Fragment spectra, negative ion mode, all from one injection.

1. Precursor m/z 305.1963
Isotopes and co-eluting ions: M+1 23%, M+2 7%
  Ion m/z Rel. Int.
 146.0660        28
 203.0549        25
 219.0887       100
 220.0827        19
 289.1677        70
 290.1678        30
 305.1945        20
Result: Tentative composition C15H29O6-. A better scan would help confirm this. Eluted at 640 s.

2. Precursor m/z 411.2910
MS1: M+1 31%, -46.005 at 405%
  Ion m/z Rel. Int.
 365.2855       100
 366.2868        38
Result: Ion formula C27H39O3-; adduct and structure open. A better scan would help confirm this. Estimated probability 0.97. Eluted at 636 s.
Assigned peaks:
- 365.2855 C26H37O- (CH2O2 lost)

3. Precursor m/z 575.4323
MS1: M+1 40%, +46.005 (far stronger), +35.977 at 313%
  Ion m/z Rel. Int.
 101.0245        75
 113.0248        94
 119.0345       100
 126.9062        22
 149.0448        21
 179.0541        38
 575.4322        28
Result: [M-H]- of C35H60O6; a weak lead is Daucosterol, CCC(CCC(C)C1CCC2C3CC=C4CC(OC5OC(CO)C(O)C(O)C5O)CCC4(C)C3CCC12C)C(C)C or something close to it. Estimated probability 0.63. Eluted at 653 s.
Assigned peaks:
- 575.4322 C35H59O6- (precursor)
- 149.0448 C5H9O5-
- 119.0345 C4H7O4-
- 113.0248 C5H5O3-
- 101.0245 C4H5O3-
Chance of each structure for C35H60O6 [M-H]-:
- Daucosterol, CCC(CCC(C)C1CCC2C3CC=C4CC(OC5OC(CO)C(O)C(O)C5O)CCC4(C)C3CCC12C)C(C)C 0.63
- Bacosterol-3-O-glucopyranoside, CCC(CCC(C)C1CC=CC2CCC3CC(OC4OC(CO)C(O)C(O)C4O)CCC3(C)C2=CCC1C)C(C)C 0.08
- CCC(CCC(C)C1CCC2C3CC=C4CC(OC5OC(CO)C(O)C(O)C5O)CCC4(C)C3CC(C)C12)C(C)C 0.05
- CCC(CCC(C)C1CCC2C1CCC1C3(C)CCC(OC4OC(CO)C(O)C(O)C4O)CC3=CCC21C)C(C)C 0.04
- CCC(CCCC1CCC2C3CC=C4CC(OC5OC(CO)C(O)C(O)C5O)CCC4(C)C3C(C)CC12C)C(C)C 0.03
- something else 0.17

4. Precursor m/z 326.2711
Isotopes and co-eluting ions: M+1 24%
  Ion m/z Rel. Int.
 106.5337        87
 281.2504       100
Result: Ion formula C19H36NO3-; adduct and structure open. A better scan would help confirm this. Eluted at 643 s.

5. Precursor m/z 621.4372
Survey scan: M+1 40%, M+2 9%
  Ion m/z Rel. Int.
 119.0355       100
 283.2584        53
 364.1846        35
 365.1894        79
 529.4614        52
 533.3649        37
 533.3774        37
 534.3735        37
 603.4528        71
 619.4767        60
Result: Tentative composition C36H61O8-. Much of the strong signal is not assigned to this ion. Eluted at 653 s.

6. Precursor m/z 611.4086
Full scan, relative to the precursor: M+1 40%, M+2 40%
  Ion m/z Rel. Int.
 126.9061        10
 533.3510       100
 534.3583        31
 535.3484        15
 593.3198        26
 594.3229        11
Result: Ion formula C35H60ClO6-; adduct and structure open. This ion alone may not settle the call. Much of the strong signal is not assigned to this ion. Eluted at 655 s.

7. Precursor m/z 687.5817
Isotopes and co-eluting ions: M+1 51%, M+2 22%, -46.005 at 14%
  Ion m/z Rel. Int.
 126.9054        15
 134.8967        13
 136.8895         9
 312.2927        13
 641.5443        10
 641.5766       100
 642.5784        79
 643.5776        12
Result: Likely inorganic or metal-containing ion. Estimated probability 0.80. Eluted at 646 s.

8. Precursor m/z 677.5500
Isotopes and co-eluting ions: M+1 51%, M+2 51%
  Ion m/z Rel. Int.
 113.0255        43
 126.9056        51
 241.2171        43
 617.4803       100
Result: Likely inorganic or metal-containing ion. A better scan would help confirm this. Estimated probability 0.78. Eluted at 653 s.

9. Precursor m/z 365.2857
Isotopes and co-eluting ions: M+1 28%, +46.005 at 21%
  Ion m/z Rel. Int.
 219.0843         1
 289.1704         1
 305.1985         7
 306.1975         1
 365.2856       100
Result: Tentative composition C26H37O-. This ion alone may not settle the call. Eluted at 640 s.

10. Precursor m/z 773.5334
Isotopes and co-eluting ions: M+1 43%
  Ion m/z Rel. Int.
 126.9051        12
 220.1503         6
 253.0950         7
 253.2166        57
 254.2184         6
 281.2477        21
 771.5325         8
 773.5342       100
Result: C42H78O10P-; most likely C42H79O10P as [M-H]-. No structure assigned. Class: Glycerophospholipids. Estimated probability 0.79. Eluted at 651 s.
Assigned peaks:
- 281.2477 C18H33O2-
- 253.2166 C16H29O2-

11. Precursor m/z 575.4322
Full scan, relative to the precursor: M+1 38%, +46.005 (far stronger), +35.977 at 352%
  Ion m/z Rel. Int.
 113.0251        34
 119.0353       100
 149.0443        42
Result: C35H59O6-; most likely C35H60O6 as [M-H]-. No structure assigned. Estimated probability 0.76. Eluted at 655 s.
Assigned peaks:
- 119.0353 C4H7O4-
- 113.0251 C5H5O3-
Chance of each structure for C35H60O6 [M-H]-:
- Daucosterol, CCC(CCC(C)C1CCC2C3CC=C4CC(OC5OC(CO)C(O)C(O)C5O)CCC4(C)C3CCC12C)C(C)C 0.30
- something else 0.70

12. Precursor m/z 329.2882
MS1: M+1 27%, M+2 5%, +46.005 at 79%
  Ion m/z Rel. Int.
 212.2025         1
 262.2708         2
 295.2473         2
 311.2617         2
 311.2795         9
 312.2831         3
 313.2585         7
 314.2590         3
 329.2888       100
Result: Tentative composition C19H38NO3-. What was isolated is the M+1 isotope of that ion. Eluted at 636 s.

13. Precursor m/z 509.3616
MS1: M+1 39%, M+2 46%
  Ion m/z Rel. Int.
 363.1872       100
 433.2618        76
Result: Tentative composition C27H54ClO6-. This ion alone may not settle the call. Much of the strong signal is not assigned to this ion. Eluted at 647 s.

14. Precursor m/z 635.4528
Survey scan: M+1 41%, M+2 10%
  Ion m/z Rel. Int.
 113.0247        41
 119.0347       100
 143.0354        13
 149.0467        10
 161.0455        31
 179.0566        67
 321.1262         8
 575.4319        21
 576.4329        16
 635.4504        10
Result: Likely Daucosterol, CCC(CCC(C)C1CCC2C3CC=C4CC(OC5OC(CO)C(O)C(O)C5O)CCC4(C)C3CCC12C)C(C)C or a close isomer (C35H60O6, [M+CH3COO]-). Estimated probability 0.70. Eluted at 653 s.
Assigned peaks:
- 635.4504 C37H63O8- (precursor)
- 575.4319 C35H59O6- (C2H4O2 lost)
- 179.0566 C6H11O6-
- 161.0455 C6H9O5-
- 143.0354 C6H7O4-
- 119.0347 C4H7O4-
- 113.0247 C5H5O3-
Chance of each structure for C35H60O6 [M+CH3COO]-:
- Daucosterol, CCC(CCC(C)C1CCC2C3CC=C4CC(OC5OC(CO)C(O)C(O)C5O)CCC4(C)C3CCC12C)C(C)C 0.38
- CCC(CCC(C)C1CCC2C3CC=C4CC(OC5OC(CO)C(O)C(O)C5O)CCC4(C)C3CC(C)C12)C(C)C 0.04
- CCC(CCC(C)C1CCC2(C)C3CC=C4CC(OC5OC(CO)C(O)C(O)C5O)CCC4C3CCC12C)C(C)C 0.03
- something else 0.55

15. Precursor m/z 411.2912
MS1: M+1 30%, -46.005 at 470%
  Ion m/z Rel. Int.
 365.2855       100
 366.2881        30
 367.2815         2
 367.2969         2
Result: Ion formula C27H39O3-; adduct and structure open. A better scan would help confirm this. Estimated probability 0.97. Eluted at 640 s.
Assigned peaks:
- 365.2855 C26H37O- (CH2O2 lost)

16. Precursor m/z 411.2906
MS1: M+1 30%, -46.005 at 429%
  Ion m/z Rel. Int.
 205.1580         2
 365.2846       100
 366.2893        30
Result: Ion formula C27H39O3-; adduct and structure open. A better scan would help confirm this. Estimated probability 0.97. Eluted at 638 s.
Assigned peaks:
- 365.2846 C26H37O- (CH2O2 lost)

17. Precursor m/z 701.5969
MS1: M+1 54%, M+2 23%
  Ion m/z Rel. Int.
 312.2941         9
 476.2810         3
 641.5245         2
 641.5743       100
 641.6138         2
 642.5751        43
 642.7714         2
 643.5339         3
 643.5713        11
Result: Mass differences fit C2H4O2 to 641.5743. Ranked ion formulas (unconfirmed): C40H82N2O5P- (74% of fragment height). Eluted at 643 s.

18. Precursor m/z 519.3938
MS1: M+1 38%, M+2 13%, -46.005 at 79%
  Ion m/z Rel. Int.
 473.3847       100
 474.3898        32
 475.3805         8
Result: Tentative composition C28H55O8-. Estimated probability 0.72. Eluted at 659 s.
Assigned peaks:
- 473.3847 C27H53O6- (CH2O2 lost)

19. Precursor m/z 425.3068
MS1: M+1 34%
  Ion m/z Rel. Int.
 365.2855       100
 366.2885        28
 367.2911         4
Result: Tentative composition C28H41O3-. Estimated probability 0.66. Eluted at 639 s.
Assigned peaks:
- 365.2855 C26H37O- (C2H4O2 lost)

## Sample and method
Source: Asparagopsis taxiformis
Mass spectrometer: Bruker timsTOF
Sample: sampling year: 2021; material: gametophyte thalli; time: Winter; chromatography: Reversed phase; Phenomenex Kinetex C18 (50 x 2.1mm,1.7um); temp: 20
Dataset: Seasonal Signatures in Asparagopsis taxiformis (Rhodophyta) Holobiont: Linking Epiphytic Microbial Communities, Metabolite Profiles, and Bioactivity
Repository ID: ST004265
